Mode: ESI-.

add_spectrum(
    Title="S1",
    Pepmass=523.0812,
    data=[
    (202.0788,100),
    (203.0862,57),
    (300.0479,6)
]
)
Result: Formula candidates: C14H24N2O17P-, score 0.11. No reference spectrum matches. Retention 300 s. Energy setting: 30.

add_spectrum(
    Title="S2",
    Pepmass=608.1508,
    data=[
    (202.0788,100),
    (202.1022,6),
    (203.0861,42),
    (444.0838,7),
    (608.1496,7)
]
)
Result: No formula scored well. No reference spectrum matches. Retention 300 s. Energy setting: 30.

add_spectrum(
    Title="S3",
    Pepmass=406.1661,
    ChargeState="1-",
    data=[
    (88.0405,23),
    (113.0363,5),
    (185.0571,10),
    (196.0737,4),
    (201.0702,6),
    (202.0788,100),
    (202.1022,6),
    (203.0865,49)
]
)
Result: Ion formula C15H25N4O9-; adduct and structure open. The selected precursor is its M+1 isotope peak. Retention 300 s. Energy setting: 30.

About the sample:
Acquired on: Thermo Orbitrap Exploris 120
Run details: run type: pooled QC; chromatography: HILIC; ACQUITY UPLC BEH Amide (150 x 2.1 mm, 1.7 μm); material: Tumor cells
Project: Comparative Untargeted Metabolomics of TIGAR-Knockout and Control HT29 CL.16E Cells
